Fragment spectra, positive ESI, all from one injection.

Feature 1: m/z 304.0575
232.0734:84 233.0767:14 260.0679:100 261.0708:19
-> Ion formula probably C16H11NNaO4+. Confidence 0.57. RT = 0.6 min.
Assigned peaks: 232.0734 C14H11NNaO+ | 260.0679 C15H11NNaO2+
Candidates for C16H11NO4 [M+Na]+, with the chance of each: O=C(O)C(=O)N1c2ccccc2CC(=O)c2ccccc21 (in silico): 0.06 | O=C(O)C(=O)N1c2ccccc2C2OC2c2ccccc21 (in silico): 0.04 | other: 0.90

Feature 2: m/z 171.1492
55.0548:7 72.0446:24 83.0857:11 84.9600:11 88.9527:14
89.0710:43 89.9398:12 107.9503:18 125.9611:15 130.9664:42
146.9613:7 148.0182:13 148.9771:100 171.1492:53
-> Ion formula probably C9H19N2O+. Some main peaks are unassigned, so the spectrum may be mixed. RT = 0.7 min

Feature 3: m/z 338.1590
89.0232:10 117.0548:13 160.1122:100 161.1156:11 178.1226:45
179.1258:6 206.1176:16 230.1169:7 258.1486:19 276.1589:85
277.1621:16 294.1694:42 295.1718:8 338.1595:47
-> Likely formula C17H23NO6 ([M+H]+, ion C17H24NO6+). Confidence 0.73. RT = 0.7 min.
Assigned peaks: 89.0232 C3H5O3+ | 117.0548 C5H9O3+ | 160.1122 C11H14N+ | 178.1226 C11H16NO+ | 206.1176 C12H16NO2+ | 230.1169 C14H16NO2+ | 258.1486 C16H20NO2+ | 276.1589 C16H22NO3+ | 294.1694 C16H24NO4+ | 338.1595 precursor

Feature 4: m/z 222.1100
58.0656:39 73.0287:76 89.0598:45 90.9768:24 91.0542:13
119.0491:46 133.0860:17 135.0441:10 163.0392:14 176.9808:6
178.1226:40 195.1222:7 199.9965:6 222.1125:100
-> Likely formula C12H15NO3 ([M+H]+, ion C12H16NO3+). Confidence 0.88. RT = 0.7 min.
Assigned peaks: 58.0656 C3H8N+ | 73.0287 C3H5O2+ | 91.0542 C7H7+ | 119.0491 C8H7O+ | 135.0441 C8H7O2+ | 163.0392 C9H7O3+ | 178.1226 C11H16NO+ | 222.1125 precursor

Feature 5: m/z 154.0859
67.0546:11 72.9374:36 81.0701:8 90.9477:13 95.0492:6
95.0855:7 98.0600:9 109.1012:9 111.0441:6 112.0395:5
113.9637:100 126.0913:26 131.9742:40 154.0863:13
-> Ion formula probably C8H12NO2+. Some main peaks are unassigned, so the spectrum may be mixed. RT = 0.7 min

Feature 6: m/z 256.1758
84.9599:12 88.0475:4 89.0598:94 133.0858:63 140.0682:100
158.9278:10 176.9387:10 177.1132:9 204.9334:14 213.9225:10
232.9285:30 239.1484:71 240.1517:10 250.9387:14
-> The ion is C10H26NO6+. Likely class: Organooxygen compounds. Confidence 1.00. RT = 0.7 min.
Assigned peaks: 89.0598 C4H9O2+ | 133.0858 C6H13O3+ | 177.1132 C8H17O4+ | 239.1484 C10H23O6+

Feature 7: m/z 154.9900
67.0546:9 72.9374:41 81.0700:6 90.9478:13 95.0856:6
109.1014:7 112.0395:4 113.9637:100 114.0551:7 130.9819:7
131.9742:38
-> Reads as inorganic or metal-containing ion. Confidence 0.80. RT = 0.6 min

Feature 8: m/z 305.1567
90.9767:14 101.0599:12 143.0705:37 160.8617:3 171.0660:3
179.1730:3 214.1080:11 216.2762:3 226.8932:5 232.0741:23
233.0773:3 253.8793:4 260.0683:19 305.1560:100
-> Ion formula probably C12H26NaO7+. This ion alone may not settle the call. RT = 0.7 min

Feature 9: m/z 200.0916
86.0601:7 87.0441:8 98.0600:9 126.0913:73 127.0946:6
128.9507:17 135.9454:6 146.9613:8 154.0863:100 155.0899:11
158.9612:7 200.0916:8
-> Likely formula C9H13NO4 ([M+H]+, ion C9H14NO4+). Confidence 0.75. RT = 0.7 min.
Assigned peaks: 86.0601 C4H8NO+ | 87.0441 C4H7O2+ | 98.0600 C5H8NO+ | 126.0913 C7H12NO+ | 154.0863 C8H12NO2+ | 200.0916 precursor
Candidates for C9H13NO4 [M+H]+, with the chance of each: 4-(2,6-dioxopiperidin-1-yl)butanoic acid, O=C(O)CCCN1C(=O)CCCC1=O: 0.13 | other: 0.87

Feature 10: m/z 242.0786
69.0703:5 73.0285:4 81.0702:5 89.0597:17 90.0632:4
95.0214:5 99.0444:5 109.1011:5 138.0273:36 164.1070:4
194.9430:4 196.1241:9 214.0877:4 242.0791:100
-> Ion formula probably C12H13NNaO3+. A better scan would help confirm this. RT = 0.6 min

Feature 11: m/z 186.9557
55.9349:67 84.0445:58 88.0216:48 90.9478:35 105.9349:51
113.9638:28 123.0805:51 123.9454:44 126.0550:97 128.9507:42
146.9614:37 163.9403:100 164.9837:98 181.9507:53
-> Reads as inorganic or metal-containing ion. Confidence 0.80. RT = 0.7 min

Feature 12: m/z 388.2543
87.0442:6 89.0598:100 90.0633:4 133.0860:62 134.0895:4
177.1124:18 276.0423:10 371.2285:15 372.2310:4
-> Likely Octaethylene glycol, OCCOCCOCCOCCOCCOCCOCCOCCO (C16H34O9, [M+NH4]+). Likely class: Organooxygen compounds. Confidence 0.89. RT = 0.6 min.
Assigned peaks: 87.0442 C4H7O2+ | 89.0598 C4H9O2+ (piece *CCOCCO) | 133.0860 C6H13O3+ (piece *CCOCCOCCO) | 177.1124 C8H17O4+ (piece *CCOCCOCCOCCO) | 371.2285 C16H35O9+
Candidates for C16H34O9 [M+NH4]+, with the chance of each: Octaethylene glycol, OCCOCCOCCOCCOCCOCCOCCOCCO: 0.89 | other: 0.11

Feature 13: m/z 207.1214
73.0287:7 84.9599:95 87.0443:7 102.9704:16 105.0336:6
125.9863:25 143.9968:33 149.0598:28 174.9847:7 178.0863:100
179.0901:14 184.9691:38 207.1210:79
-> Ion formula probably C9H19O5+. A better scan would help confirm this. RT = 0.6 min

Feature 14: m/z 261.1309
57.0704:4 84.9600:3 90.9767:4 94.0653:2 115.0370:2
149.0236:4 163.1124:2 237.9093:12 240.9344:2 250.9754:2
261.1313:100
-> Ion formula probably C12H21O6+. This ion alone may not settle the call. RT = 0.7 min

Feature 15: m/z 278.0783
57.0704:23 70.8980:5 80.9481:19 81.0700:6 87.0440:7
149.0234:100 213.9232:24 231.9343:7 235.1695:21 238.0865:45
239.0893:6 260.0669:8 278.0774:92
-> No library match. No formula scored well. Fragments with one fitting formula: 87.0440 C4H7O2+, 81.0700 C6H9+, 57.0704 C4H9+. RT = 0.6 min

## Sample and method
Organism or sample type: Homo sapiens
Acquired on: Q Exactive
Run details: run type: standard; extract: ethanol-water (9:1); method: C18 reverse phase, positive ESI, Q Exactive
Keywords: SEED, untargeted metabolomics, fecal
Accession: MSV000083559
